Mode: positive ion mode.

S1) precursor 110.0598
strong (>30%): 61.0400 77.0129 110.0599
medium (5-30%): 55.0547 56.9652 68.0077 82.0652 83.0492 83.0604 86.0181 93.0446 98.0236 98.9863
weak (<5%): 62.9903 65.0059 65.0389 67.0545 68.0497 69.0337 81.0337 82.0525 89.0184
Tentative composition C6H8NO+. tR 38 s.

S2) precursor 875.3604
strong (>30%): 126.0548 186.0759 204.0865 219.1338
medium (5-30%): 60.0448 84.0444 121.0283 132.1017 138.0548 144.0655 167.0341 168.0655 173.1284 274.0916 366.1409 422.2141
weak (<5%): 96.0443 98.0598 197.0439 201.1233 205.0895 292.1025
Tentative composition C34H59N4O22+. Estimated probability 0.68. tR 41 s.
Fragment ions: 422.2141: C17H32N3O9+; 366.1409: C14H24NO10+; 274.0916: C11H16NO7+; 219.1338: C9H19N2O4+; 204.0865: C8H14NO5+; 197.0439: C9H9O5+; 186.0759: C8H12NO4+; 173.1284: C8H17N2O2+; 168.0655: C8H10NO3+; 167.0341: C8H7O4+; 144.0655: C6H10NO3+; 138.0548: C7H8NO2+; 132.1017: C6H14NO2+; 126.0548: C6H8NO2+; 121.0283: C7H5O2+; 84.0444: C4H6NO+; 60.0448: C2H6NO+

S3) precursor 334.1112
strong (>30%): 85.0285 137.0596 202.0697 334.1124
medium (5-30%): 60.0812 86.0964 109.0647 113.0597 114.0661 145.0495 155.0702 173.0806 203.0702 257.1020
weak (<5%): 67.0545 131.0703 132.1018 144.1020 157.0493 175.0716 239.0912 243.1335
C12H17N5NaO5+; most likely C12H17N5O5 as [M+Na]+. No structure assigned. Estimated probability 0.74. tR 37 s.
Fragment ions: 334.1124: C12H17N5NaO5+ precursor; 257.1020: C11H14N4NaO2+ loss of CH3NO3; 239.0912: C11H12N4NaO+ loss of CH5NO4; 202.0697: C7H9N5NaO+; 155.0702: C8H11O3+; 145.0495: C6H9O4+; 144.1020: C7H14NO2+; 137.0596: C8H9O2+; 132.1018: C6H14NO2+; 114.0661: C4H8N3O+; 113.0597: C6H9O2+; 109.0647: C7H9O+; 86.0964: C5H12N+; 85.0285: C4H5O2+; 60.0812: C3H10N+
Chance of each structure for C12H17N5O5 [M+Na]+: N2,N2-Dimethylguanosine, CN(C)c1nc2c(ncn2C2OC(CO)C(O)C2O)c(=O)[nH]1 (0.23); not listed (0.77)

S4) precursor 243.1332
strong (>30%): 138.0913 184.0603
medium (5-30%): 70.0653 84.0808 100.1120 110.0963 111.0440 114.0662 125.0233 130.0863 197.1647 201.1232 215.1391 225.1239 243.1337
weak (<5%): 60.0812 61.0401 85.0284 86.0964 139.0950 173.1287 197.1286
C11H19N2O4+; most likely C11H18N2O4 as [M+H]+. No structure assigned. Estimated probability 0.78. tR 38 s.
Fragment ions: 243.1337: C11H19N2O4+ precursor; 225.1239: C11H17N2O3+ loss of H2O; 215.1391: C10H19N2O3+ loss of CO; 201.1232: C9H17N2O3+ loss of C2H2O; 184.0603: C8H10NO4+ loss of C3H9N; 173.1287: C8H17N2O2+ loss of C3H2O2; 138.0913: C8H12NO+; 130.0863: C6H12NO2+; 125.0233: C6H5O3+; 111.0440: C6H7O2+; 110.0963: C7H12N+; 100.1120: C6H14N+; 86.0964: C5H12N+; 85.0284: C4H5O2+; 84.0808: C5H10N+; 70.0653: C4H8N+; 60.0812: C3H10N+
Chance of each structure for C11H18N2O4 [M+H]+: Naepl, CC(=O)NC(CCCCNC=CC=O)C(=O)O (0.43); not listed (0.57)

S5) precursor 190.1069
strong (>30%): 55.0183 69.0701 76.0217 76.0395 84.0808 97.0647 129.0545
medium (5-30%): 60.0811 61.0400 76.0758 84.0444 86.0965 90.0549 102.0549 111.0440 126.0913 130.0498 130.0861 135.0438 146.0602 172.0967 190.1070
Ion formula C8H16NO4+; adduct and structure open. Likely class: Carboxylic acids and derivatives. Estimated probability 1.00. tR 40 s.
Fragment ions: 190.1070: C8H16NO4+ precursor; 172.0967: C8H14NO3+ loss of H2O; 130.0861: C6H12NO2+ loss of C2H4O2; 130.0498: C5H8NO3+ loss of C3H8O; 129.0545: C6H9O3+ loss of C2H7NO; 126.0913: C7H12NO+ loss of CH2O2 + H2O; 111.0440: C6H7O2+ loss of C2H9NO2; 102.0549: C4H8NO2+ loss of C4H8O2; 97.0647: C6H9O+ loss of C2H7NO3; 90.0549: C3H8NO2+; 86.0965: C5H12N+; 84.0808: C5H10N+; 84.0444: C4H6NO+; 76.0758: C3H10NO+; 76.0395: C2H6NO2+; 69.0701: C5H9+; 60.0811: C3H10N+; 55.0183: C3H3O+

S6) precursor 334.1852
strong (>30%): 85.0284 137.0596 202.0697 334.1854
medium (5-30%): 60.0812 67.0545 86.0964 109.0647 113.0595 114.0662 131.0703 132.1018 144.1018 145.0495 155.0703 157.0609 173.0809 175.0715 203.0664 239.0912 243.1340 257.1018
Likely the lipid CAR 8:1;O3 (C15H27NO7, [M+H]+). Estimated probability 0.78. tR 39 s.
Fragment ions: 334.1854: C15H28NO7+ precursor; 257.1018: C12H17O6+ loss of C3H11NO; 239.0912: C12H15O5+ loss of C3H13NO2; 173.0809: C8H13O4+; 155.0703: C8H11O3+; 145.0495: C6H9O4+; 144.1018: C7H14NO2+; 137.0596: C8H9O2+; 132.1018: C6H14NO2+; 131.0703: C6H11O3+; 113.0595: C6H9O2+; 109.0647: C7H9O+; 86.0964: C5H12N+; 85.0284: C4H5O2+; 67.0545: C5H7+; 60.0812: C3H10N+

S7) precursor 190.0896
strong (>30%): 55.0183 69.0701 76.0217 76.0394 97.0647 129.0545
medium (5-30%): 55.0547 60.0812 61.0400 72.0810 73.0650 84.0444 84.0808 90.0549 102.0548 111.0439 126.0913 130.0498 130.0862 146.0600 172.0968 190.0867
Tentative composition C8H16NO2S+. Estimated probability 0.81. tR 42 s.
Fragment ions: 130.0862: C6H12NO2+ loss of C2H4S; 126.0913: C7H12NO+ loss of CH4OS; 111.0439: C6H7O2+ loss of C2H9NS; 102.0548: C4H8NO2+ loss of C4H8S; 97.0647: C6H9O+ loss of C2H7NOS; 90.0549: C3H8NO2+; 84.0808: C5H10N+; 84.0444: C4H6NO+; 76.0394: C2H6NO2+; 76.0217: C2H6NS+; 73.0650: C4H9O+; 72.0810: C4H10N+; 69.0701: C5H9+; 60.0812: C3H10N+; 55.0547: C4H7+; 55.0183: C3H3O+

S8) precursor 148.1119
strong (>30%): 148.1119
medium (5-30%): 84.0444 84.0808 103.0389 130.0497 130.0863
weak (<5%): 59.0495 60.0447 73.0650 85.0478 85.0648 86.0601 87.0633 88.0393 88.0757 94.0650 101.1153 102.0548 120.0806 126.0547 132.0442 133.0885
Ion formula C10H14N+; adduct and structure open. This scan alone may not settle the call. tR 37 s.

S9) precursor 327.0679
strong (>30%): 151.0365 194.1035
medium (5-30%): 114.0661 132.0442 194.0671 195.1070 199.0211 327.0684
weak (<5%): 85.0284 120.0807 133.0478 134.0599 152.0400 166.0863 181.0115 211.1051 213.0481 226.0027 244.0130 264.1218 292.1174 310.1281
C12H16NaO9+; most likely C12H16O9 as [M+Na]+. No structure assigned. tR 34 s.

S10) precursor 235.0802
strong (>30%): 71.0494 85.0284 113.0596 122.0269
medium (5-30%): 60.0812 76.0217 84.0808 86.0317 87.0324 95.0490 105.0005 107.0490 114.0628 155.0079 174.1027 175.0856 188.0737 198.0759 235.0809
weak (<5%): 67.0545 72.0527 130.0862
Fragments with one fitting formula: 113.0596 C6H9O2+, 107.0490 C7H7O+, 95.0490 C6H7O+, 85.0284 C4H5O2+, 84.0808 C5H10N+, 71.0494 C4H7O+, 60.0812 C3H10N+. Candidate ion formulas, none certain: C9H15O7+ (score 0.43, explains 39%). tR 36 s.

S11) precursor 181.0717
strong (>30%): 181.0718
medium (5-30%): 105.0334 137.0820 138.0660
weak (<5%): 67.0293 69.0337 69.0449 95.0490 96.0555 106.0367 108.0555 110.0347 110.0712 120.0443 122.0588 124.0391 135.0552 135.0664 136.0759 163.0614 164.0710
Ion formula C7H9N4O2+; adduct and structure open. Estimated probability 1.00. tR 36 s.
Fragment ions: 181.0718: C7H9N4O2+ precursor; 163.0614: C7H7N4O+ loss of H2O; 138.0660: C6H8N3O+ loss of HNCO; 137.0820: C6H9N4+ loss of CO2; 135.0664: C6H7N4+ loss of CH2O2; 110.0712: C5H8N3+ loss of C2HNO2; 110.0347: C4H4N3O+ loss of C3H5NO; 108.0555: C5H6N3+ loss of C2H3NO2; 96.0555: C4H6N3+ loss of C3H3NO2; 69.0449: C3H5N2+; 69.0337: C4H5O+; 67.0293: C3H3N2+

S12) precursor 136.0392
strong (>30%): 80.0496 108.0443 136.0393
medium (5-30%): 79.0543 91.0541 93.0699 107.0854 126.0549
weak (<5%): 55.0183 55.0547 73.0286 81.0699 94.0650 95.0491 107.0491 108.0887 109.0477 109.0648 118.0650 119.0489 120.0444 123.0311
[M+H-H2O]+ of C7H7NO3; best candidate, uncertain: 5-Aminosalicylic acid, Nc1ccc(O)c(C(=O)O)c1. Likely class: Benzene and substituted derivatives. Estimated probability 0.64. tR 40 s.
Fragment ions: 136.0393: C7H6NO2+ precursor; 108.0443: C6H6NO+ loss of CO; 80.0496: C5H6N+ loss of C2O2
Chance of each structure for C7H7NO3 [M+H-H2O]+: 5-Aminosalicylic acid, Nc1ccc(O)c(C(=O)O)c1 (0.64); 3-Hydroxyanthranilic acid, Nc1c(O)cccc1C(=O)O (0.06); 3-aminosalicylic acid, Nc1cccc(C(=O)O)c1O (0.04); not listed (0.26)

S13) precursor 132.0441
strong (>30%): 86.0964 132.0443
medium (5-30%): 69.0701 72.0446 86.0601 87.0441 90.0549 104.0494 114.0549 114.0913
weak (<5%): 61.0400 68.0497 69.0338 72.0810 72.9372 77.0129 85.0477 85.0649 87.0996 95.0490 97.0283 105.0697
Ion formula C8H6NO+; adduct and structure open. Another ion of the same compound would help confirm this. Much of the strong signal is not assigned to this ion. tR 41 s.

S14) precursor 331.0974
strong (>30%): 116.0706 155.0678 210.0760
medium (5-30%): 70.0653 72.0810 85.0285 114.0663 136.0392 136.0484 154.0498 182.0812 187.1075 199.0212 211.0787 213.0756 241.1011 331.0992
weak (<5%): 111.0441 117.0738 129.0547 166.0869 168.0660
Tentative composition C12H20NaO9+. This scan alone may not settle the call. Much of the strong signal is not assigned to this ion. tR 42 s.

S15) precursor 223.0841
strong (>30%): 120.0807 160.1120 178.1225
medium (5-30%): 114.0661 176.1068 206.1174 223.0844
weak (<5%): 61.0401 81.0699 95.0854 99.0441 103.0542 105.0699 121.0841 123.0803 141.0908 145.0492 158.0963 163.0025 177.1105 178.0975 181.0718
[M+K]+ of C9H16N2O2, probably N-[3-(2-oxopyrrolidin-1-yl)propyl]acetamide, CC(=O)NCCCN1CCCC1=O. Likely class: Pyrrolidines. Another ion of the same compound would help confirm this. Estimated probability 0.72. tR 39 s.
Fragment ions: 223.0844: C9H16KN2O2+ precursor; 123.0803: C8H11O+; 120.0807: C8H10N+

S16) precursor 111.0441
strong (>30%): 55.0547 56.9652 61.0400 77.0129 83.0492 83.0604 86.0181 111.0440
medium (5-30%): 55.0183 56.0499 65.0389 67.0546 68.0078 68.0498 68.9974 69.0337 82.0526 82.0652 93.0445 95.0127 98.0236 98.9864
C6H7O2+; most likely C6H6O2 as [M+H]+. No structure assigned. tR 42 s.

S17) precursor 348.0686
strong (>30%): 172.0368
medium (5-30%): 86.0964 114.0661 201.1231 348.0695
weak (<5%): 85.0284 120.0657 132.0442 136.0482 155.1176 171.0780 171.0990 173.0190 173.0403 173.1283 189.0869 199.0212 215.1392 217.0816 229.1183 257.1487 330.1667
C14H15NNaO8+; most likely C14H15NO8 as [M+Na]+. No structure assigned. Likely class: Organooxygen compounds. Estimated probability 0.86. tR 35 s.
Fragment ions: 348.0695: C14H15NNaO8+ precursor; 172.0368: C8H7NNaO2+
Chance of each structure for C14H15NO8 [M+Na]+: Dihyroxy-1H-indole glucuronide I, O=C(O)C1OC(Oc2cc3[nH]ccc3cc2O)C(O)C(O)C1O (0.08); O=C1Nc2ccccc2C1OC1OC(C(=O)O)C(O)C(O)C1O (in silico) (0.05); not listed (0.87)

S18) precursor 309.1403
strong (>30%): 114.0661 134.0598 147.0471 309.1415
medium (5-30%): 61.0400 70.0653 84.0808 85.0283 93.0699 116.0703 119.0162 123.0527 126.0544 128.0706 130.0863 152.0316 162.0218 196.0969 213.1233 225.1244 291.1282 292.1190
Fragments with one fitting formula: 130.0863 C6H12NO2+, 128.0706 C6H10NO2+, 116.0703 C5H10NO2+, 114.0661 C4H8N3O+, 93.0699 C7H9+, 85.0283 C4H5O2+, 84.0808 C5H10N+, 70.0653 C4H8N+. tR 36 s.

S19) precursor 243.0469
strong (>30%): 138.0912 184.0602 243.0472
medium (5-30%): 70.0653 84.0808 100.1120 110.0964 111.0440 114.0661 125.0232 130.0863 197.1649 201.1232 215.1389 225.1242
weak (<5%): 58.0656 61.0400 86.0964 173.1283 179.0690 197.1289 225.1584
Fragments with one fitting formula: 111.0440 C6H7O2+. tR 37 s.

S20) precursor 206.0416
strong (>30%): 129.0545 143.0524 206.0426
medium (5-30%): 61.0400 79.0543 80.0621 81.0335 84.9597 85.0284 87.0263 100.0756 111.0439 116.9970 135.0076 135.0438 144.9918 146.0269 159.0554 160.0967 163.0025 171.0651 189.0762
Fragments with one fitting formula: 129.0545 C6H9O3+, 111.0439 C6H7O2+, 85.0284 C4H5O2+, 81.0335 C5H5O+, 79.0543 C6H7+. tR 35 s.

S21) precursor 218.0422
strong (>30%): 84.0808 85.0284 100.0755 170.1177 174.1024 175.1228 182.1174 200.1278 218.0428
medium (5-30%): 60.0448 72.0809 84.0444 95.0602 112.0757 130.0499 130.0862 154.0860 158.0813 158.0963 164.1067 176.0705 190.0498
Fragments with one fitting formula: 130.0499 C5H8NO3+, 85.0284 C4H5O2+, 84.0444 C4H6NO+, 60.0448 C2H6NO+. tR 37 s.

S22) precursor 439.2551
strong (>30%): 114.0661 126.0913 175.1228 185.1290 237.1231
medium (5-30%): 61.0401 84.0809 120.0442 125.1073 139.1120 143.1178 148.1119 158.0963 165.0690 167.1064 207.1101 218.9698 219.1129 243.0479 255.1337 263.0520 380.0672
Fragments with one fitting formula: 158.0963 C11H12N+, 148.1119 C10H14N+, 143.1178 C7H15N2O+, 139.1120 C9H15O+, 126.0913 C7H12NO+, 125.1073 C7H13N2+, 114.0661 C4H8N3O+, 84.0809 C5H10N+. tR 42 s.

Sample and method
Species: Homo sapiens
Instrument: Q Exactive
Method: C18 RP-UHPLC, positive mode, Q Exactive
Material: urine
Clinical group: no diabetes, overweight
Title: IIN - Seed Urine Data
